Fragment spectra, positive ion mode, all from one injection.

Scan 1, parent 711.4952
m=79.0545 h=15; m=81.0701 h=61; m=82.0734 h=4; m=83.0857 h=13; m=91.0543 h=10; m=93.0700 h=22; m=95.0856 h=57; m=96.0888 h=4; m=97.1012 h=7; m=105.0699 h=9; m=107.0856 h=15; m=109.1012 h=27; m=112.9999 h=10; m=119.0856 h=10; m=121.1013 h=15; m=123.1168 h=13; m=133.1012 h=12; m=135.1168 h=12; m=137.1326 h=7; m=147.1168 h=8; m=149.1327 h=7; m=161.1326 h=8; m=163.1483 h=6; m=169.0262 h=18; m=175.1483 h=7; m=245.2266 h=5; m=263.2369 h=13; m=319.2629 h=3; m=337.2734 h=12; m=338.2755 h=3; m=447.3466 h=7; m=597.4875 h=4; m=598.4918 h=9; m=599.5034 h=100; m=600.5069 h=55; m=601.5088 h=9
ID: [M+H]+ of C40H71O8P; a weak lead is CCCCCC=CCC=CCCCCCCCC(=O)OCC(COP(=O)(O)OC)OC(=O)CCCCCCCC=CCC=CCCCCC or something close to it. RT 5.3 min.
Candidates for C40H71O8P [M+H]+, with the chance of each: CCCCCC=CCC=CCCCCCCCC(=O)OCC(COP(=O)(O)OC)OC(=O)CCCCCCCC=CCC=CCCCCC (0.56); something else (0.44)
Peak formulas, by exact mass: m/z 599.5034 C39H67O4+; m/z 447.3466 C28H47O4+; m/z 337.2734 C21H37O3+; m/z 263.2369 C18H31O+; m/z 245.2266 C18H29+; m/z 175.1483 C13H19+; m/z 169.0262 C4H10O5P+; m/z 163.1483 C12H19+; m/z 161.1326 C12H17+; m/z 149.1327 C11H17+; m/z 147.1168 C11H15+; m/z 137.1326 C10H17+; m/z 135.1168 C10H15+; m/z 133.1012 C10H13+; m/z 123.1168 C9H15+; m/z 121.1013 C9H13+; m/z 119.0856 C9H11+; m/z 112.9999 CH6O4P+; m/z 109.1012 C8H13+; m/z 107.0856 C8H11+; m/z 105.0699 C8H9+; m/z 97.1012 C7H13+; m/z 95.0856 C7H11+; m/z 93.0700 C7H9+; m/z 91.0543 C7H7+; m/z 83.0857 C6H11+; m/z 81.0701 C6H9+; m/z 79.0545 C6H7+

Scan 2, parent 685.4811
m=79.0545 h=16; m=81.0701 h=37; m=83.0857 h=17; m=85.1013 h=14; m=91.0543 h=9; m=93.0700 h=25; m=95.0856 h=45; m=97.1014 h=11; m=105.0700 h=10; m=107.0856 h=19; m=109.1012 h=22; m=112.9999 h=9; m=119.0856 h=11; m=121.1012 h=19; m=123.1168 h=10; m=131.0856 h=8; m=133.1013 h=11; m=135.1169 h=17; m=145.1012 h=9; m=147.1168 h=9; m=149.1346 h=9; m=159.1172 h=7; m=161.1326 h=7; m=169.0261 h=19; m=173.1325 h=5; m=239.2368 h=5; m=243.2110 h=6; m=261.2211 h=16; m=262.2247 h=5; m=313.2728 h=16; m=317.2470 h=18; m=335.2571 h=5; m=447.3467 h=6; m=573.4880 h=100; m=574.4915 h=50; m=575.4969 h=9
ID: [M+H]+ of C38H69O8P; a weak lead is CCC=CCC=CCC=CCCCCCCCC(=O)OC(COC(=O)CCCCCCCCCCCCCCC)COP(=O)(O)OC or something close to it. RT 5.3 min.
Candidates for C38H69O8P [M+H]+, with the chance of each: CCC=CCC=CCC=CCCCCCCCC(=O)OC(COC(=O)CCCCCCCCCCCCCCC)COP(=O)(O)OC (0.53); CCC=CCC=CCC=CCCCCCCCC(=O)OCC(COP(=O)(O)OC)OC(=O)CCCCCCCCCCCCCCC (in silico) (0.03); something else (0.44)
Peak formulas, by exact mass: m/z 573.4880 C37H65O4+; m/z 447.3467 C28H47O4+; m/z 335.2571 C21H35O3+; m/z 317.2470 C21H33O2+; m/z 313.2728 C19H37O3+; m/z 261.2211 C18H29O+; m/z 243.2110 C18H27+; m/z 239.2368 C16H31O+; m/z 173.1325 C13H17+; m/z 169.0261 C4H10O5P+; m/z 161.1326 C12H17+; m/z 159.1172 C12H15+; m/z 147.1168 C11H15+; m/z 145.1012 C11H13+; m/z 135.1169 C10H15+; m/z 133.1013 C10H13+; m/z 131.0856 C10H11+; m/z 123.1168 C9H15+; m/z 121.1012 C9H13+; m/z 119.0856 C9H11+; m/z 112.9999 CH6O4P+; m/z 109.1012 C8H13+; m/z 107.0856 C8H11+; m/z 105.0700 C8H9+; m/z 97.1014 C7H13+; m/z 95.0856 C7H11+; m/z 93.0700 C7H9+; m/z 91.0543 C7H7+; m/z 85.1013 C6H13+; m/z 83.0857 C6H11+; m/z 81.0701 C6H9+; m/z 79.0545 C6H7+

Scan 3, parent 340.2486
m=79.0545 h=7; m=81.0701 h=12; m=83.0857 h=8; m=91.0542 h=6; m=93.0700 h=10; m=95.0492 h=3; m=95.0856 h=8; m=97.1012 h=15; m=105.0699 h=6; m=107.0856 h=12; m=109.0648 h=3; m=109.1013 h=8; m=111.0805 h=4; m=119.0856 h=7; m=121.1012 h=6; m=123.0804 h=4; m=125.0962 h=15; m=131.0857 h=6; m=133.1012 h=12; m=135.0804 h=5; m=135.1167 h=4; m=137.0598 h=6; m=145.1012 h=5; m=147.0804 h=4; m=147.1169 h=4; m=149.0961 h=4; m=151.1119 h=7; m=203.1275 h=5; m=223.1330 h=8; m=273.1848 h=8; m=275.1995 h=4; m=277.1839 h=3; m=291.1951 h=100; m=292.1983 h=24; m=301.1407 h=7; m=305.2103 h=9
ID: A weak lead: FA 18:4;O2 methyl ester, C19H30O4, [M+NH4]+. RT 5.3 min.
Peak formulas, by exact mass: m/z 305.2103 C19H29O3+ loss of H2O + NH3; m/z 291.1951 C18H27O3+ loss of CH7NO; m/z 273.1848 C18H25O2+ loss of CH9NO2; m/z 223.1330 C13H19O3+; m/z 203.1275 C10H19O4+; m/z 151.1119 C10H15O+; m/z 145.1012 C11H13+; m/z 137.0598 C8H9O2+; m/z 135.1167 C10H15+; m/z 135.0804 C9H11O+; m/z 133.1012 C10H13+; m/z 131.0857 C10H11+; m/z 125.0962 C8H13O+; m/z 123.0804 C8H11O+; m/z 121.1012 C9H13+; m/z 119.0856 C9H11+; m/z 109.1013 C8H13+; m/z 107.0856 C8H11+; m/z 105.0699 C8H9+; m/z 97.1012 C7H13+; m/z 95.0856 C7H11+; m/z 93.0700 C7H9+; m/z 91.0542 C7H7+; m/z 83.0857 C6H11+; m/z 81.0701 C6H9+; m/z 79.0545 C6H7+

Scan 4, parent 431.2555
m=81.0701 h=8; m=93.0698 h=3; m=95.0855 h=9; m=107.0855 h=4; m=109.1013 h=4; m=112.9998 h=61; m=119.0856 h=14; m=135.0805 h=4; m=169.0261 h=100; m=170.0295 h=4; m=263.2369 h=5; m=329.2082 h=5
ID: Formula candidates: C22H40O6P+ (90% of fragment height). Top candidate: [M+H]+ of C22H39O6P. If C22H40O6P+: main product ions: 329.2082 C14H34O6P+, 263.2369 C18H31O+, 169.0261 C4H10O5P+, 135.0805 C9H11O+, 119.0856 C9H11+, 112.9998 CH6O4P+, 109.1013 C8H13+, 107.0855 C8H11+, 95.0855 C7H11+, 81.0701 C6H9+. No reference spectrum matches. RT 5.3 min.

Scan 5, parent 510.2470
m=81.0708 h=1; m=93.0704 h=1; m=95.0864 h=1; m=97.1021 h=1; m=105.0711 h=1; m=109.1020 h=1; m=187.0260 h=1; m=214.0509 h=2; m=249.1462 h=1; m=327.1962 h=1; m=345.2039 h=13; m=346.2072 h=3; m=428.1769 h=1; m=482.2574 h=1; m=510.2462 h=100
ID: Low-mass fragments fit 109.1020 C8H13+, 105.0711 C8H9+, 97.1021 C7H13+, 95.0864 C7H11+, 93.0704 C7H9+, 81.0708 C6H9+. No confident formula. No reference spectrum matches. RT 5.4 min.

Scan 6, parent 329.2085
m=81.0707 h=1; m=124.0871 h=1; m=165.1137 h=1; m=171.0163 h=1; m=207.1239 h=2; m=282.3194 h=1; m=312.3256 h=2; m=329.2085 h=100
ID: Ion formula probably C21H29O3+. A better scan would help confirm this. RT 5.4 min.

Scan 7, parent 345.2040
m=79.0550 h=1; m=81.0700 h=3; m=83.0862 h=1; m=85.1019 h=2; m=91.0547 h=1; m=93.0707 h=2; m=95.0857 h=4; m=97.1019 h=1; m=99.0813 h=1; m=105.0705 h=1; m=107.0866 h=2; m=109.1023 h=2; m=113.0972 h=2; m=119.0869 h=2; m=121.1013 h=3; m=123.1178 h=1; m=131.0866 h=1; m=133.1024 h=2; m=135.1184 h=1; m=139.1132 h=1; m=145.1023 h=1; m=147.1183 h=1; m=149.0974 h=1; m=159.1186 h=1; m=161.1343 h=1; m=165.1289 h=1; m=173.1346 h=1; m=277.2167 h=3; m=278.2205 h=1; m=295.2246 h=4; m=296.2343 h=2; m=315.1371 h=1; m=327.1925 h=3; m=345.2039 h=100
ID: Ion C19H30NaO4+, likely [M+Na]+ of C19H30O4; structure open. RT 5.4 min.
Peak formulas, by exact mass: m/z 345.2039 precursor; m/z 327.1925 C19H28NaO3+ loss of H2O; m/z 277.2167 C18H29O2+ loss of CHNaO2; m/z 149.0974 C10H13O+; m/z 145.1023 C11H13+; m/z 133.1024 C10H13+; m/z 131.0866 C10H11+; m/z 123.1178 C9H15+; m/z 121.1013 C9H13+; m/z 113.0972 C7H13O+; m/z 109.1023 C8H13+; m/z 107.0866 C8H11+; m/z 105.0705 C8H9+; m/z 99.0813 C6H11O+; m/z 97.1019 C7H13+; m/z 95.0857 C7H11+; m/z 93.0707 C7H9+; m/z 91.0547 C7H7+; m/z 85.1019 C6H13+; m/z 83.0862 C6H11+; m/z 81.0700 C6H9+; m/z 79.0550 C6H7+

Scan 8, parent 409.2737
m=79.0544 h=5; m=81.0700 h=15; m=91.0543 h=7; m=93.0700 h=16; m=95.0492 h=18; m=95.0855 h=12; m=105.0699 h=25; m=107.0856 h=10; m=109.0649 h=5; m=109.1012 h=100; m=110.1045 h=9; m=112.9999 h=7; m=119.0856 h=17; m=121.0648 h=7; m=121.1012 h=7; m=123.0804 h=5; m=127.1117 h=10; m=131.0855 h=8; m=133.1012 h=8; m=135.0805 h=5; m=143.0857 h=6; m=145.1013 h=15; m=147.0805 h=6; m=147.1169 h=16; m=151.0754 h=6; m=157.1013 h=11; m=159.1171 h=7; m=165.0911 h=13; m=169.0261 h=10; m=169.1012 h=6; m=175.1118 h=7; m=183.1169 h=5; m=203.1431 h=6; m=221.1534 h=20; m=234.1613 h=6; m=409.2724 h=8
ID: Ion C27H37O3+, likely [M+H]+ of C27H36O3; structure open. RT 5.4 min.
Candidates for C27H36O3 [M+H]+, with the chance of each: Apo-10'-violaxanthal, CC(C=CC=O)=CC=CC=C(C)C=CC=C(C)C=CC12OC1(C)CC(O)CC2(C)C (0.23); CC(C=CC=O)=CC=CC=C(C)C=CC=C(C)C1C=C2C(C)(C)CC(O)CC2(C)O1 (in silico) (0.05); CC(=O)CCCC(C)(C)C(=O)C=CC(C)=CC=CC(C)=CC=CC=C(C)C=CC=O (0.03); something else (0.69)
Peak formulas, by exact mass: m/z 409.2724 precursor; m/z 221.1534 C14H21O2+; m/z 203.1431 C14H19O+; m/z 183.1169 C14H15+; m/z 175.1118 C12H15O+; m/z 169.1012 C13H13+; m/z 165.0911 C10H13O2+; m/z 159.1171 C12H15+; m/z 157.1013 C12H13+; m/z 151.0754 C9H11O2+; m/z 147.1169 C11H15+; m/z 147.0805 C10H11O+; m/z 145.1013 C11H13+; m/z 143.0857 C11H11+; m/z 135.0805 C9H11O+; m/z 133.1012 C10H13+; m/z 131.0855 C10H11+; m/z 127.1117 C8H15O+; m/z 123.0804 C8H11O+; m/z 121.1012 C9H13+; m/z 121.0648 C8H9O+; m/z 119.0856 C9H11+; m/z 109.1012 C8H13+; m/z 109.0649 C7H9O+; m/z 107.0856 C8H11+; m/z 105.0699 C8H9+; m/z 95.0855 C7H11+; m/z 95.0492 C6H7O+; m/z 93.0700 C7H9+; m/z 91.0543 C7H7+; m/z 81.0700 C6H9+; m/z 79.0544 C6H7+

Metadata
Species: Zea mays
Acquired on: Q-Exactive
Preparation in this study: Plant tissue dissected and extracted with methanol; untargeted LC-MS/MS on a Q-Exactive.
Extract: methanol
Material: corn plant tissue
Treatment: untreated control
Data set: Corn-Bacillus Interaction V
Keywords: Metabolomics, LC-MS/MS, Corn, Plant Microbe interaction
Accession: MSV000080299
